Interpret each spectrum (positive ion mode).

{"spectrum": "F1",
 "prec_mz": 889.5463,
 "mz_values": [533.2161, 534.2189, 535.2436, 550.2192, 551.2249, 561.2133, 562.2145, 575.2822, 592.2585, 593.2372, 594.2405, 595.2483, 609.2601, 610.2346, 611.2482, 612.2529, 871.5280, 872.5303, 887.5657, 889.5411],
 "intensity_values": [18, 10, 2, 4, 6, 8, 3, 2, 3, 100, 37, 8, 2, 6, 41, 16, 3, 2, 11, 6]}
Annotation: Best ion formula, uncertain: C54H73N4O7+. This spectrum alone may not be enough to confirm it. RT 660 s.

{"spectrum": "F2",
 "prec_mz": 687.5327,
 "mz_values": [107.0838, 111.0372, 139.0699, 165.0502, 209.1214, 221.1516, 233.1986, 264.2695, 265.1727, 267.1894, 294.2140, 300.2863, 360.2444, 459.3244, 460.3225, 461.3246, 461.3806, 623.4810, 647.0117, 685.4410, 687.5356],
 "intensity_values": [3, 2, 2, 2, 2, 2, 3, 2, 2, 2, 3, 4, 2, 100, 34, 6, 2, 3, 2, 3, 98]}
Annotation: Likely formula C44H72O4 ([M+Na]+, ion C44H72NaO4+). Another ion of the same compound would help confirm this. RT 663 s.

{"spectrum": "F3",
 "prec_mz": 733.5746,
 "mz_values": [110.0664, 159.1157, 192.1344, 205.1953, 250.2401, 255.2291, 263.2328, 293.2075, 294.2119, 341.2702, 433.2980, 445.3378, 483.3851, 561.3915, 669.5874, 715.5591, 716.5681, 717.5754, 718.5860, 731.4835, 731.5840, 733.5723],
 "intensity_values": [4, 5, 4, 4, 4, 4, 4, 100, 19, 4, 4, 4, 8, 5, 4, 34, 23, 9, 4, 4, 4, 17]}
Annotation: Best ion formula, uncertain: C46H78NaO5+. RT 664 s.

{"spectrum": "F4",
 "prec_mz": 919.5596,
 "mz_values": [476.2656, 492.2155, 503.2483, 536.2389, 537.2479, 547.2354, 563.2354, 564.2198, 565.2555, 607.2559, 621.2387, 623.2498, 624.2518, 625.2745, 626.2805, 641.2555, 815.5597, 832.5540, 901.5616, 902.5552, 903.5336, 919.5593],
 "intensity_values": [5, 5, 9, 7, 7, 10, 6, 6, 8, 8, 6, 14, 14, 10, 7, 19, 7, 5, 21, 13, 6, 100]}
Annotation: Likely formula C55H74N4O8 ([M+H]+, ion C55H75N4O8+). A better scan would help confirm this. RT 666 s.
Candidates for C55H74N4O8 [M+H]+, with the chance of each: C=CC1=C(C)C2=NC1=CC1=NC(=C(CC)C1=CO)C=C1N=C(C(C(=O)O)=C1C)C(C(O)(O)C(C)=O)=C1NC(=C2)C(C)C1CCC(=O)OCC=C(C)CCCC(C)CCCC(C)CCCC(C)C: 0.22; CCc1c(C=O)c2cc3[nH]c(cc4nc(c5c6nc(cc1[nH]2)C(C)=C6C(=O)C5C(=O)OC)C(CCC(=O)OCC=C(C)CCCC(C)CCCC(C)CCCC(C)C)C4C)c(C)c3C(O)CO (in silico): 0.03; not listed: 0.75

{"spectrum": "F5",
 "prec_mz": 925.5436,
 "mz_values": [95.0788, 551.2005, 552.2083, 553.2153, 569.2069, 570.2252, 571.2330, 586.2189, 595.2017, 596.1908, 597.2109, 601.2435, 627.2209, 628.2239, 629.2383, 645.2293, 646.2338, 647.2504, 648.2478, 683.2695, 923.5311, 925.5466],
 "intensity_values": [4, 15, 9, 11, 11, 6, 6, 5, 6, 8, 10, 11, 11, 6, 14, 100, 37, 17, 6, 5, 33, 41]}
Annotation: Likely formula C55H74N4O7 ([M+Na]+, ion C55H74N4NaO7+). Likely class: Tetrapyrroles and derivatives. Another ion of the same compound would help confirm this. RT 669 s.

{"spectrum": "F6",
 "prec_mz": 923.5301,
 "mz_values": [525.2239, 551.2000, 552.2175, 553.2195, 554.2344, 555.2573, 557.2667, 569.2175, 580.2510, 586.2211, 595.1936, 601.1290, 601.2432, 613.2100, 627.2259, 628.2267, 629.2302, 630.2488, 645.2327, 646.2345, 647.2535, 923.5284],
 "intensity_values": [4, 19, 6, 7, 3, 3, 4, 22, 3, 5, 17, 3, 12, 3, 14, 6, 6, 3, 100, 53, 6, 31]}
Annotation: Best ion formula, uncertain: C55H72N4NaO7+. A better scan would help confirm this. RT 670 s.

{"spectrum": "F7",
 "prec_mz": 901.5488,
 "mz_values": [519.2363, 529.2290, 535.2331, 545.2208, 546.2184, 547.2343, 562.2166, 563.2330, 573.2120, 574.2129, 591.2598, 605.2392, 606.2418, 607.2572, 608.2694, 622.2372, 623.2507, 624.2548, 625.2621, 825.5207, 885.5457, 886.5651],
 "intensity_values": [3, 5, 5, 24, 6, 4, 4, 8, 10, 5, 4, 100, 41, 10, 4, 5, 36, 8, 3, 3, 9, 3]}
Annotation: Tentatively C=Cc1c(C)c2cc3nc(c4c5[nH]c(cc6nc(cc1[nH]2)C(C=O)=C6CC)c(C)c5C(=O)C4(O)C(=O)OC)C(CCC(=O)OCC=C(C)CCCC(C)CCCC(C)CCCC(C)C)C3C or a related isomer (C55H72N4O7, [M+H]+). Likely class: Tetrapyrroles and derivatives. RT 671 s.
Candidates for C55H72N4O7 [M+H]+, with the chance of each: C=Cc1c(C)c2cc3nc(c4c5[nH]c(cc6nc(cc1[nH]2)C(C=O)=C6CC)c(C)c5C(=O)C4(O)C(=O)OC)C(CCC(=O)OCC=C(C)CCCC(C)CCCC(C)CCCC(C)C)C3C: 0.51; not listed: 0.49

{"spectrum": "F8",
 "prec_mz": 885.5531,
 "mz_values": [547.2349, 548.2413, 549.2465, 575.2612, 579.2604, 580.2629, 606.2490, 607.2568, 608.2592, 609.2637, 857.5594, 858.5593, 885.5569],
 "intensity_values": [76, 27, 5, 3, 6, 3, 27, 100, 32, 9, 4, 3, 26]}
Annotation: Likely formula C55H72N4O6 ([M+H]+, ion C55H73N4O6+). Likely class: Tetrapyrroles and derivatives. RT 687 s.
Candidates for C55H72N4O6 [M+H]+, with the chance of each: C=CC1=C(C)C2=NC1=CC1=NC(=C(CC)C1=CO)C=c1[nH]c3c(c1C)C(=O)C(C(=O)OC)C=3C1=NC(=C2)C(C)C1CCC(=O)OCC=C(C)CCCC(C)CCCC(C)CCCC(C)C: 0.30; C=CC1=C(C)C2=NC1=CC1=NC(=CC3=NC4=C(C5=NC(=C2)C(C)C5CCC(=O)OCC=C(C)CCCC(C)CCCC(C)CCCC(C)C)C(O)(C(=O)OC)C(=O)C4=C3C)C(CC)=C1C: 0.07; C=CC1=C2C=C3N=C(C=c4[nH]c5c(c4C)C(=O)C(C(=O)OC)C=5C4=NC(=CC(=N2)C1=CO)C(C)C4CCC(=O)OCC=C(C)CCCC(C)CCCC(C)CCCC(C)C)C(CC)=C3C: 0.04; not listed: 0.59

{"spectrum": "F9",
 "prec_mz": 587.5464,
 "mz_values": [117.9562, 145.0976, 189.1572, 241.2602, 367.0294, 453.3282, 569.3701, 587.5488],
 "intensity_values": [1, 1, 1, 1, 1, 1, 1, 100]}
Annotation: Composition C36H72N2NaO2+; not identified further. Another ion of the same compound would help confirm this. RT 688 s.

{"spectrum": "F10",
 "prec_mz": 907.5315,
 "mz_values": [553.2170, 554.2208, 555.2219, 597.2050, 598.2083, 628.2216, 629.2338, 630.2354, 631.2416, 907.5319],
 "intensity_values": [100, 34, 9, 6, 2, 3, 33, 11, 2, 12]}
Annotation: Best ion formula, uncertain: C55H72N4NaO6+. RT 689 s.
Candidates for C55H72N4O6 [M+Na]+, with the chance of each: Pheophytin-b, C=Cc1c(C)c2cc3nc(c4c5[nH]c(cc6nc(cc1[nH]2)C(C=O)=C6CC)c(C)c5C(=O)C4C(=O)OC)C(CCC(=O)OCC=C(C)CCCC(C)CCCC(C)CCCC(C)C)C3C: 0.13; not listed: 0.87

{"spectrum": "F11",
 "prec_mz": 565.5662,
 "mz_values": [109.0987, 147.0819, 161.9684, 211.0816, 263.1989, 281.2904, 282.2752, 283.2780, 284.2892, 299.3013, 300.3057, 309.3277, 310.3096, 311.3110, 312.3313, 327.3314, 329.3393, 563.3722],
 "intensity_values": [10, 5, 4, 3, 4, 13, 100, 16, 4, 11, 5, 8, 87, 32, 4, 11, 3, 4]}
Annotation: Composition C36H73N2O2+; not identified further. A better scan would help confirm this. Some main peaks are unassigned, so the spectrum may be mixed. RT 693 s.

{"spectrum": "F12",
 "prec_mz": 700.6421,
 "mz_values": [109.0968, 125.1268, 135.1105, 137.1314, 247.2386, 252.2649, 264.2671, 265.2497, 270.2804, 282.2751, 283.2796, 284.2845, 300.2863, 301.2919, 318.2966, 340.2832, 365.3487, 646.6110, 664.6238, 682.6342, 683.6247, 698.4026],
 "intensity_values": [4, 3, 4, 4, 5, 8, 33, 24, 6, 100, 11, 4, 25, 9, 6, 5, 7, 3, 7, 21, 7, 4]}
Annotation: Composition C42H86NO6+; not identified further. Some main peaks are unassigned, so the spectrum may be mixed. RT 694 s.

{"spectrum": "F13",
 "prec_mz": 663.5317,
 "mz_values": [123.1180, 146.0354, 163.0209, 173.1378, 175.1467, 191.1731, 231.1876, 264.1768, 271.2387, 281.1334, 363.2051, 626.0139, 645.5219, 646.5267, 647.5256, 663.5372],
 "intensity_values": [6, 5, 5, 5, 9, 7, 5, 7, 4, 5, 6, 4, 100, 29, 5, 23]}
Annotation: Likely inorganic or metal-containing ion. RT 708 s.

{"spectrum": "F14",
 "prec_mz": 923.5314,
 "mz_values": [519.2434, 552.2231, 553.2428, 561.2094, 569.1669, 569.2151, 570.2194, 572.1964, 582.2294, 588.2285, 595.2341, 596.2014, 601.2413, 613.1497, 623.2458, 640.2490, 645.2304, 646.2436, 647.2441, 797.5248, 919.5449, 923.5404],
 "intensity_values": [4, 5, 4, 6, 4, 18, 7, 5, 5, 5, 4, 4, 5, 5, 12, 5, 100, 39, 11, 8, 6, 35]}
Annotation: Likely formula C55H72N4O7 ([M+Na]+, ion C55H72N4NaO7+). A better scan would help confirm this. RT 709 s.

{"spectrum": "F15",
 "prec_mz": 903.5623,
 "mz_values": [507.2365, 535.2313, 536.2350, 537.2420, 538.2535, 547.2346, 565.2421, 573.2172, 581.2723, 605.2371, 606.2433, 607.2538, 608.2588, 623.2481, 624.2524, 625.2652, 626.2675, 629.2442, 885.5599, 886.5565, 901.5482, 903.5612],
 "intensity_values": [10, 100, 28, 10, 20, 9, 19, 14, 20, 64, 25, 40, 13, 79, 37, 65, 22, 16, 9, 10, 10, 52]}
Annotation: Best ion formula, uncertain: C55H75N4O7+. RT 729 s.
Candidates for C55H74N4O7 [M+H]+, with the chance of each: C=Cc1c(C)c2cc3nc(c4c5nc(cc6[nH]c(cc1[nH]2)c(C)c6CC)C(C)=C5C(=O)OC4(O)C(=O)OC)C(CCC(=O)OCC=C(C)CCCC(C)CCCC(C)CCCC(C)C)C3C: 0.07; CCC1=C(C)C2=NC1=CC1=C(C)C3=C(O)C(O)(C(=O)OC)C(=C4NC(=CC5=NC(=C2)C(C(C)=O)=C5C)C(C)C4CCC(=O)OCC=C(C)CCCC(C)CCCC(C)CCCC(C)C)C3=N1: 0.05; not listed: 0.88

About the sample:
Species: Atta texana
Mass spectrometer: maXis
Run details: extract: dichloromethane-methanol (2:1); material: fungus garden; setting: fungus garden layer C; method: C18 reversed phase LC, maXis Q-TOF, ESI positive
Title: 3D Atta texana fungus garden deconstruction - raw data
